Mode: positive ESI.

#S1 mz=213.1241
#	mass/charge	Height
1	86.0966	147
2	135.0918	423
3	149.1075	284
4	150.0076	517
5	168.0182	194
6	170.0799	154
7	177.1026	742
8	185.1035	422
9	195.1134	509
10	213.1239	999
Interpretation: Likely formula C10H16N2O3 ([M+H]+, ion C10H17N2O3+). This scan alone may not settle the call. Elutes at 0.9 min.
Fragment ions: 86.0966 = C5H12N+ (C5H5NO3 lost); 135.0918 = C8H11N2+ (C2H6O3 lost); 149.1075 = C9H13N2+ (CH2O2 + H2O lost); 177.1026 = C10H13N2O+ (2 H2O lost); 195.1134 = C10H15N2O2+ (H2O lost); 213.1239 = C10H17N2O3+ (precursor)

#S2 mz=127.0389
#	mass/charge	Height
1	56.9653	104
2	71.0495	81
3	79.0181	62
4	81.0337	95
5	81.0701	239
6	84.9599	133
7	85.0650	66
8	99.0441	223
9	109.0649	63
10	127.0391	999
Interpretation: Ion formula C6H7O3+; adduct and structure open. This scan alone may not settle the call. Elutes at 0.9 min.

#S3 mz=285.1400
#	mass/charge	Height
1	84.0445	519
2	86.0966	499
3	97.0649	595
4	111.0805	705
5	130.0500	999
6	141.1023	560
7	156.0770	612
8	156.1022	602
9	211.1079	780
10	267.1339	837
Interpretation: By mass alone: 156.1022 C8H14NO2+, 86.0966 C5H12N+, 84.0445 C4H6NO+. Often a marker: 86.0966 (leucine or isoleucine immonium), 84.0445 (glutamate or glutamine fragment); isomers are possible. Elutes at 0.9 min.

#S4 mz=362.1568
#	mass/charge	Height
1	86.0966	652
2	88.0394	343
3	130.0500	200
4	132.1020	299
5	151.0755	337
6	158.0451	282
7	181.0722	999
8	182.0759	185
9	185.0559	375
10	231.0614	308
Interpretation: Likely formula C14H23N3O8 ([M+H]+, ion C14H24N3O8+). Elutes at 0.9 min.
Candidates for C14H23N3O8 [M+H]+, with the chance of each: Asp-Asp-Ile, CCC(C)C(NC(=O)C(CC(=O)O)NC(=O)C(N)CC(=O)O)C(=O)O 13%; Asp-Asp-Leu, CC(C)CC(NC(=O)C(CC(=O)O)NC(=O)C(N)CC(=O)O)C(=O)O 11%; something else 76%
Fragment ions: 86.0966 = C5H12N+; 88.0394 = C3H6NO2+; 130.0500 = C5H8NO3+; 132.1020 = C6H14NO2+; 151.0755 = C9H11O2+; 158.0451 = C6H8NO4+; 185.0559 = C7H9N2O4+ (C7H15NO4 lost); 231.0614 = C8H11N2O6+ (C6H13NO2 lost)

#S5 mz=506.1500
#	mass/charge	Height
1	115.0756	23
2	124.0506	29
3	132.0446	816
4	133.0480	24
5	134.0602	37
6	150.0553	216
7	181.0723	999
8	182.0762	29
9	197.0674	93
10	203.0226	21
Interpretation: Tentative composition C21H24N5O10+. Elutes at 1.0 min.
Candidates for C21H23N5O10 [M+H]+, with the chance of each: Cn1c(=O)c2c(ncn2CNc2ccccc2C(=O)OC2OC(C(=O)O)C(O)C(O)C2O)n(C)c1=O (in silico) 16%; something else 84%
Fragment ions: 132.0446 = C8H6NO+; 150.0553 = C8H8NO2+; 181.0723 = C7H9N4O2+; 197.0674 = C7H9N4O3+

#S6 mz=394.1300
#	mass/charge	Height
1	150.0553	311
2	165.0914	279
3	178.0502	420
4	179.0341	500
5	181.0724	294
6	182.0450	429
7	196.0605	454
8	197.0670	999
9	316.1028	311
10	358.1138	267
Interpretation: Unknown. Elutes at 1.0 min.

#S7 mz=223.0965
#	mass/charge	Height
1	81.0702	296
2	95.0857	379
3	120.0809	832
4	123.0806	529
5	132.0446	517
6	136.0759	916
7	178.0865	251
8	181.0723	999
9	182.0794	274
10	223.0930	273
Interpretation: By mass alone: 120.0809 C8H10N+, 95.0857 C7H11+, 81.0702 C6H9+. Often a marker: 120.0809 (phenylalanine immonium); isomers are possible. Elutes at 1.0 min.

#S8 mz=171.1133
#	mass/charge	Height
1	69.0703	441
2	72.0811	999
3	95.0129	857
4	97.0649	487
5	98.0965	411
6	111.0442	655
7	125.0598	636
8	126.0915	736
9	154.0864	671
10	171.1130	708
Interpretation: Likely formula C8H14N2O2 ([M+H]+, ion C8H15N2O2+). Elutes at 1.0 min.
Candidates for C8H14N2O2 [M+H]+, with the chance of each: 2-methyl-5-propan-2-yl-2,5-dihydropyrazine-3,6-diol, CC1N=C(O)C(C(C)C)N=C1O 38%; something else 62%
Fragment ions: 69.0703 = C5H9+ (C3H6N2O2 lost); 72.0811 = C4H10N+ (C4H5NO2 lost); 97.0649 = C6H9O+ (C2H6N2O lost); 98.0965 = C6H12N+ (C2H3NO2 lost); 111.0442 = C6H7O2+ (C2H8N2 lost); 125.0598 = C7H9O2+ (CH6N2 lost); 126.0915 = C7H12NO+ (CH3NO lost); 154.0864 = C8H12NO2+ (NH3 lost); 171.1130 = C8H15N2O2+ (precursor)

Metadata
Organism or sample type: Homo sapiens
Mass spectrometer: Q Exactive
Preparation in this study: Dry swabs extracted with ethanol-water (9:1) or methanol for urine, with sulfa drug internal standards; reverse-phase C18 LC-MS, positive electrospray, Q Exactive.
Clinical group: healthy
Material: urine
Method: C18 positive ESI, Q Exactive
Extract: methanol
Title: Amerindians UrbanizationGradient
Accession: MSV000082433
